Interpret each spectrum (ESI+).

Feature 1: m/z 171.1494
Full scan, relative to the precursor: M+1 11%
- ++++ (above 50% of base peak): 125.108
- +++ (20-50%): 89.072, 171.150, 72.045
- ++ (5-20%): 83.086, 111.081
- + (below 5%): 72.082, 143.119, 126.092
C9H19N2O+; most likely C9H18N2O as [M+H]+. No structure assigned. (p = 0.80). Elutes at 1191 s. Collision energy 35.
Peak formulas, by exact mass: 72.045: C3H6NO+ (C6H13N lost); 83.086: C6H11+ (C3H8N2O lost); 89.072: C3H9N2O+ (C6H10 lost); 111.081: C7H11O+ (C2H8N2 lost); 125.108: C7H13N2+ (C2H6O lost); 171.150: C9H19N2O+ precursor

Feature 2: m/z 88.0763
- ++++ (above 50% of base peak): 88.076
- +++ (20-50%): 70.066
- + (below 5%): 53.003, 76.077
C4H10NO+; most likely C4H9NO as [M+H]+. No structure assigned. (p = 0.78) The spectrum may be mixed. Elutes at 1192 s. Collision energy 35.
Peak formulas, by exact mass: 70.066: C4H8N+ (H2O lost); 88.076: C4H10NO+ precursor
Chance of each structure for C4H9NO [M+H]+: 2-(1-Aziridinyl)ethanol, OCCN1CC1 0.28; (1-methylaziridin-2-yl)methanol, CN1CC1CO 0.06; 1-(methylamino)prop-2-en-1-ol, C=CC(O)NC 0.06; not listed 0.60

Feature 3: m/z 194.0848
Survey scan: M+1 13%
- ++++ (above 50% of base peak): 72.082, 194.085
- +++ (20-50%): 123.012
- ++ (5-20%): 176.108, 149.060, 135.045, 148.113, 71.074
C7H16NO3S+; most likely C7H17NO4S as [M+H-H2O]+. No structure assigned. This scan alone may not settle the call. (p = 0.71). Elutes at 1194 s. Collision energy 35.
Peak formulas, by exact mass: 72.082: C4H10N+ (C3H6O3S lost); 123.012: C3H7O3S+ (C4H9N lost); 194.085: C7H16NO3S+ precursor
Chance of each structure for C7H17NO4S [M+H-H2O]+: 3-[2-hydroxypropyl(methyl)amino]propane-1-sulfonic acid, CC(O)CN(C)CCCS(=O)(=O)O 0.32; not listed 0.68

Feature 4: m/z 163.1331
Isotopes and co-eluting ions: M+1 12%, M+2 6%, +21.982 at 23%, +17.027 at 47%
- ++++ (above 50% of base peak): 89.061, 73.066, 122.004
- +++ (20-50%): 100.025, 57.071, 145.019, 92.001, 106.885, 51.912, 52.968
C8H19O3+; most likely C8H18O3 as [M+H]+. No structure assigned. Some main peaks are unassigned, so the spectrum may be mixed. Elutes at 1196 s. Collision energy 35.

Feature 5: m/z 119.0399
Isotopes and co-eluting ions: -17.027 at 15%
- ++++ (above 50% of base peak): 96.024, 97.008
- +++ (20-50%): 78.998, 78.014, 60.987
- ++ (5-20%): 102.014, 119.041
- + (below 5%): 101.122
Likely aluminium adduct ion: AlC2H8N2O2+. (p = 0.83). Elutes at 1201 s. Collision energy 35.

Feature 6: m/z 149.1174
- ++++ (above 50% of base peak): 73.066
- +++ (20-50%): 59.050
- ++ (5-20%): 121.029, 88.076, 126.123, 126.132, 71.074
Ion formula probably C7H17O3+. The call may need more than this one scan. (p = 0.80) The spectrum may be mixed. Elutes at 1206 s. Collision energy 35.
Peak formulas, by exact mass: 59.050: C3H7O+ (C4H10O2 lost); 73.066: C4H9O+ (C3H8O2 lost)
Chance of each structure for C7H16O3 [M+H]+: 1-(1-methoxypropan-2-yloxy)propan-2-ol, COCC(C)OCC(C)O 0.15; not listed 0.85

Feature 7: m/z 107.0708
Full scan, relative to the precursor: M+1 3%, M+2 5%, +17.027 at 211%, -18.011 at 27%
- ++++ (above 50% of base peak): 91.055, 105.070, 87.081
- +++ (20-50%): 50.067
Ion formula probably C4H11O3+. Some main peaks are unassigned, so the spectrum may be mixed. Elutes at 1206 s. Collision energy 35.

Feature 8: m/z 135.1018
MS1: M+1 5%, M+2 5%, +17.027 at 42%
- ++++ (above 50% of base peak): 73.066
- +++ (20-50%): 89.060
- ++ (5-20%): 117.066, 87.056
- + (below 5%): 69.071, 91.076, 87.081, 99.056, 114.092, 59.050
Tentatively 2-(2-Ethoxyethoxy)ethanol, CCOCCOCCO or a related isomer (C6H14O3, [M+H]+). Class: Organooxygen compounds. (p = 0.52). Elutes at 1216 s. Collision energy 35.
Peak formulas, by exact mass: 73.066: C4H9O+ (C2H6O2 lost); 89.060: C4H9O2+ (C2H6O lost)
Chance of each structure for C6H14O3 [M+H]+: 2-(2-Ethoxyethoxy)ethanol, CCOCCOCCO 0.46; not listed 0.54

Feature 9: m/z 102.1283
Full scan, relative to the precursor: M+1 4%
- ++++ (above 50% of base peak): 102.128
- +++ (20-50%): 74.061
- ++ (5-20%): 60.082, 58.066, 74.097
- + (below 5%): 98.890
Ion formula C6H16N+; adduct and structure open. Class: Organonitrogen compounds. (p = 0.92). Elutes at 1218 s. Collision energy 35.
Peak formulas, by exact mass: 58.066: C3H8N+ (C3H8 lost); 60.082: C3H10N+ (C3H6 lost); 74.097: C4H12N+ (C2H4 lost); 102.128: C6H16N+ precursor

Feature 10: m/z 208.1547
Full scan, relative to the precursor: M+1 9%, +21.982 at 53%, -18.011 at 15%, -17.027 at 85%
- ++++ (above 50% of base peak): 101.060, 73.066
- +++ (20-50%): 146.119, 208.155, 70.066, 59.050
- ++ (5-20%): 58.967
Ion formula probably C9H22NO4+. (p = 0.65). Elutes at 1219 s. Collision energy 35.
Peak formulas, by exact mass: 59.050: C3H7O+ (C6H15NO3 lost); 73.066: C4H9O+ (C5H13NO3 lost); 101.060: C5H9O2+ (C4H13NO2 lost); 208.155: C9H22NO4+ precursor

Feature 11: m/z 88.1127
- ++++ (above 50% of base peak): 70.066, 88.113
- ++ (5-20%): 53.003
Ion formula C5H14N+; adduct and structure open. The spectrum may be mixed. Elutes at 1221 s. Collision energy 35.

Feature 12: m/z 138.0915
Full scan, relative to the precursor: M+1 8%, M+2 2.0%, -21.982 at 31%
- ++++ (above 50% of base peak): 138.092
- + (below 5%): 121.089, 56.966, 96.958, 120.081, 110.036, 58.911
Ion formula probably C8H12NO+. Elutes at 1221 s. Collision energy 35.

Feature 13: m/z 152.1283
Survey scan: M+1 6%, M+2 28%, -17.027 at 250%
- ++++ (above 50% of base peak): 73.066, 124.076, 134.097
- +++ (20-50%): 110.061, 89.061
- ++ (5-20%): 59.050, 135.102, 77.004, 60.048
Tentatively 2-(2-Ethoxyethoxy)ethanol, CCOCCOCCO or a related isomer (C6H14O3, [M+NH4]+). Elutes at 1224 s. Collision energy 35.

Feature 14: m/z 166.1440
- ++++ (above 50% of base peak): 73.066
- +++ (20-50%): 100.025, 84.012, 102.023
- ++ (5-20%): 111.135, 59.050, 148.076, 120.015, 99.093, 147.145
C7H20NO3+; most likely C7H16O3 as [M+NH4]+. No structure assigned. The spectrum may be mixed. Elutes at 1224 s. Collision energy 35.

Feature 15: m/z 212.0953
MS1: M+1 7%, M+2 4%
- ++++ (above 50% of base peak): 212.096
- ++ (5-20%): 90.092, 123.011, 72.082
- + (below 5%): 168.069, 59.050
Ion formula C7H18NO4S+; adduct and structure open. Class: Organic sulfonic acids and derivatives. This scan alone may not settle the call. (p = 0.98). Elutes at 1226 s. Collision energy 35.
Peak formulas, by exact mass: 72.082: C4H10N+ (C3H8O4S lost); 90.092: C4H12NO+ (C3H6O3S lost); 123.011: C3H7O3S+ (C4H11NO lost); 168.069: C5H14NO3S+ (C2H4O lost); 212.096: C7H18NO4S+ precursor
Chance of each structure for C7H17NO4S [M+H]+: C[N+](C)(CCO)CCCS(=O)(=O)[O-] 0.30; not listed 0.70

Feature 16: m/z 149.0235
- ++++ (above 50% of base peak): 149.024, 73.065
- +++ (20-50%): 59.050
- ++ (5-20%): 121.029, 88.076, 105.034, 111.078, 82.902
Ion formula C8H5O3+; adduct and structure open. The spectrum may be mixed. Elutes at 1226 s. Collision energy 35.

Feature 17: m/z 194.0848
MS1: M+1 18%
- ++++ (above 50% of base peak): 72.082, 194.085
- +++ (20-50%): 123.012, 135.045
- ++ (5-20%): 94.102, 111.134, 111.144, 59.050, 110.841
C7H16NO3S+; most likely C7H17NO4S as [M+H-H2O]+. No structure assigned. This scan alone may not settle the call. (p = 0.71). Elutes at 1229 s. Collision energy 35.
Peak formulas, by exact mass: 59.050: C3H7O+ (C4H9NO2S lost); 72.082: C4H10N+ (C3H6O3S lost); 123.012: C3H7O3S+ (C4H9N lost); 194.085: C7H16NO3S+ precursor
Chance of each structure for C7H17NO4S [M+H-H2O]+: 3-[2-hydroxypropyl(methyl)amino]propane-1-sulfonic acid, CC(O)CN(C)CCCS(=O)(=O)O 0.32; not listed 0.68

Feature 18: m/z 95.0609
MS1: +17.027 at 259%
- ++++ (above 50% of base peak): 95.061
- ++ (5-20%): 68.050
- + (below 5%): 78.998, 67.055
C5H7N2+; most likely C5H6N2 as [M+H]+. No structure assigned. (p = 0.88). Elutes at 1229 s. Collision energy 35.
Peak formulas, by exact mass: 68.050: C4H6N+ (HCN lost); 95.061: C5H7N2+ precursor
Chance of each structure for C5H6N2 [M+H]+: 2-methylpyrazine, Cc1cnccn1 0.34; 1-Vinylimidazole, C=Cn1ccnc1 0.06; 3-Pyridinamine, Nc1cccnc1 0.03; not listed 0.57

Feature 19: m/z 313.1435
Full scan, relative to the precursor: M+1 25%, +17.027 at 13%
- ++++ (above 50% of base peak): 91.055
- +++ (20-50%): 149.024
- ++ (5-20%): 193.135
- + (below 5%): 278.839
Likely Benzyl butyl phthalate, CCCCOC(=O)c1ccccc1C(=O)OCc1ccccc1 or a close isomer (C19H20O4, [M+H]+). Class: Benzene and substituted derivatives. (p = 0.86). Elutes at 1231 s. Collision energy 35.
Peak formulas, by exact mass: 91.055: C7H7+; 149.024: C8H5O3+ (C11H16O lost)
Chance of each structure for C19H20O4 [M+H]+: Benzyl butyl phthalate, CCCCOC(=O)c1ccccc1C(=O)OCc1ccccc1 0.86; not listed 0.14

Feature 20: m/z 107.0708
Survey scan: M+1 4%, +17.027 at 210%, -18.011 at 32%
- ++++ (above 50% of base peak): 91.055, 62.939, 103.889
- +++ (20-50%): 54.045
Ion formula probably C4H11O3+. Some main peaks are unassigned, so the spectrum may be mixed. Elutes at 1231 s. Collision energy 35.

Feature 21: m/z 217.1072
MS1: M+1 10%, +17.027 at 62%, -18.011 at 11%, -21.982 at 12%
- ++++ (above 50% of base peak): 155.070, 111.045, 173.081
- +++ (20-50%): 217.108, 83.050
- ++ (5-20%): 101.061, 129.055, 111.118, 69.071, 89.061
Tentatively Lactone G (AA-DEG), O=C1CCCCC(=O)OCCOCCO1 or a related isomer (C10H16O5, [M+H]+). (p = 0.61). Elutes at 1233 s. Collision energy 35.
Peak formulas, by exact mass: 69.071: C5H9+ (C5H8O5 lost); 83.050: C5H7O+ (C5H10O4 lost); 89.061: C4H9O2+ (C6H8O3 lost); 101.061: C5H9O2+ (C5H8O3 lost); 111.045: C6H7O2+ (C4H10O3 lost); 111.118: C8H15+ (C2H2O5 lost); 129.055: C6H9O3+ (C4H8O2 lost); 155.070: C8H11O3+ (C2H6O2 lost); 173.081: C8H13O4+ (C2H4O lost); 217.108: C10H17O5+ precursor
Chance of each structure for C10H16O5 [M+H]+: Lactone G (AA-DEG), O=C1CCCCC(=O)OCCOCCO1 0.30; not listed 0.70

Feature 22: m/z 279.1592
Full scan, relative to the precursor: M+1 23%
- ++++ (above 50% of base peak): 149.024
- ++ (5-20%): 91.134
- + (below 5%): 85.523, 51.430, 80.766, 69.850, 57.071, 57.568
Ion formula C16H23O4+; adduct and structure open. This scan alone may not settle the call. (p = 0.93). Elutes at 1234 s. Collision energy 35.
Peak formulas, by exact mass: 149.024: C8H5O3+ (C8H18O lost)
Chance of each structure for C16H22O4 [M+H]+: Dibutyl phthalate, CCCCOC(=O)c1ccccc1C(=O)OCCCC 0.24; Diisobutyl phthalate, CC(C)COC(=O)c1ccccc1C(=O)OCC(C)C 0.06; Octyl hydrogen phthalate, CCCCCCCCOC(=O)c1ccccc1C(=O)O 0.04; MEHP, CCCCC(CC)COC(=O)c1ccccc1C(=O)O 0.03; not listed 0.63

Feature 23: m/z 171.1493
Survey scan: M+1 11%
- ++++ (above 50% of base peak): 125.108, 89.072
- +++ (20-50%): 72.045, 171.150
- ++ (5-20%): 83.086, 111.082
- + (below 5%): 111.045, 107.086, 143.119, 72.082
C9H19N2O+; most likely C9H18N2O as [M+H]+. No structure assigned. (p = 0.79). Elutes at 1236 s. Collision energy 35.
Peak formulas, by exact mass: 72.045: C3H6NO+ (C6H13N lost); 83.086: C6H11+ (C3H8N2O lost); 89.072: C3H9N2O+ (C6H10 lost); 111.082: C7H11O+ (C2H8N2 lost); 125.108: C7H13N2+ (C2H6O lost); 171.150: C9H19N2O+ precursor

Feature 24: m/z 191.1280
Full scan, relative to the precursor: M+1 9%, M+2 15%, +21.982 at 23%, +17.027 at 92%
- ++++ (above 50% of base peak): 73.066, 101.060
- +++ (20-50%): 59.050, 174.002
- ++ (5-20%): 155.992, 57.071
C9H19O4+; most likely C9H18O4 as [M+H]+. No structure assigned. (p = 0.89). Elutes at 1236 s. Collision energy 35.
Peak formulas, by exact mass: 57.071: C4H9+ (C5H10O4 lost); 59.050: C3H7O+ (C6H12O3 lost); 73.066: C4H9O+ (C5H10O3 lost); 101.060: C5H9O2+ (C4H10O2 lost)

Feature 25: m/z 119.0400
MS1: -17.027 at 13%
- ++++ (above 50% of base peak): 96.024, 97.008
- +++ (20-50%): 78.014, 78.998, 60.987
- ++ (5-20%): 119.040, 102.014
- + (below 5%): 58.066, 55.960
Likely aluminium adduct ion: AlC2H8N2O2+. (p = 0.83). Elutes at 1241 s. Collision energy 35.

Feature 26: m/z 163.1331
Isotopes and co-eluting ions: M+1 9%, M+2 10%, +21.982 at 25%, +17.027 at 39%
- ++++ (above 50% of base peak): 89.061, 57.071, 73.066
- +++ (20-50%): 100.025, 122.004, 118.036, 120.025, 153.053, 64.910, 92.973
C8H19O3+; most likely C8H18O3 as [M+H]+. No structure assigned. Elutes at 1241 s. Collision energy 35.

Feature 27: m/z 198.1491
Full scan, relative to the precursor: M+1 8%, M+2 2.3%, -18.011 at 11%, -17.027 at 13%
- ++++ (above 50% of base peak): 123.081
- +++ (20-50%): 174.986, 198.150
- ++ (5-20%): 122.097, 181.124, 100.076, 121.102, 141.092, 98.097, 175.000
C11H20NO2+; most likely C11H19NO2 as [M+H]+. No structure assigned. (p = 0.85). Elutes at 1245 s. Collision energy 35.
Peak formulas, by exact mass: 98.097: C6H12N+ (C5H8O2 lost); 100.076: C5H10NO+ (C6H10O lost); 121.102: C9H13+ (C2H7NO2 lost); 122.097: C8H12N+ (C3H8O2 lost); 123.081: C8H11O+ (C3H9NO lost); 141.092: C8H13O2+ (C3H7N lost); 181.124: C11H17O2+ (NH3 lost); 198.150: C11H20NO2+ precursor

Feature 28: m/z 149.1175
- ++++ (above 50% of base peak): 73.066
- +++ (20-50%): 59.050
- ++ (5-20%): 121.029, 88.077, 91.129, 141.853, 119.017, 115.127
Ion formula probably C7H17O3+. The call may need more than this one scan. (p = 0.82) The spectrum may be mixed. Elutes at 1246 s. Collision energy 35.
Peak formulas, by exact mass: 59.050: C3H7O+ (C4H10O2 lost); 73.066: C4H9O+ (C3H8O2 lost)
Chance of each structure for C7H16O3 [M+H]+: 1-(1-methoxypropan-2-yloxy)propan-2-ol, COCC(C)OCC(C)O 0.15; not listed 0.85

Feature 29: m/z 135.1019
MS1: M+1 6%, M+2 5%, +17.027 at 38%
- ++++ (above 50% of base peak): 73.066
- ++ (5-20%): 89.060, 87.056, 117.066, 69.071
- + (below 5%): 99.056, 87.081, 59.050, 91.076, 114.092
Tentatively 2-(2-Ethoxyethoxy)ethanol, CCOCCOCCO or a related isomer (C6H14O3, [M+H]+). Class: Organooxygen compounds. (p = 0.52). Elutes at 1261 s. Collision energy 35.
Peak formulas, by exact mass: 69.071: C5H9+ (CH6O3 lost); 73.066: C4H9O+ (C2H6O2 lost); 89.060: C4H9O2+ (C2H6O lost)
Chance of each structure for C6H14O3 [M+H]+: 2-(2-Ethoxyethoxy)ethanol, CCOCCOCCO 0.46; not listed 0.54

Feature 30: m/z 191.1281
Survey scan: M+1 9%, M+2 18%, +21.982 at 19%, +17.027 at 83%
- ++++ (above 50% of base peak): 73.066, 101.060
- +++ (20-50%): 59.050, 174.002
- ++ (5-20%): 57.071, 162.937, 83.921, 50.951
C9H19O4+; most likely C9H18O4 as [M+H]+. No structure assigned. (p = 0.89). Elutes at 1261 s. Collision energy 35.
Peak formulas, by exact mass: 57.071: C4H9+ (C5H10O4 lost); 59.050: C3H7O+ (C6H12O3 lost); 73.066: C4H9O+ (C5H10O3 lost); 101.060: C5H9O2+ (C4H10O2 lost)

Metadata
Source: Mus musculus
Mass spectrometer: Thermo Q Exactive Orbitrap
Study design: Primary NK cells from human blood and mouse spleen were profiled by metabolomics either freshly isolated or after 3 days of IL-2/IL-15 culture. The design compares naive and cytokine-activated NK cells.
Run details: treatment: IL-2 and IL-15 stimulation; material: primary NK cells from spleen
Dataset: Primary human and mouse NK cell metabolomics
Accession: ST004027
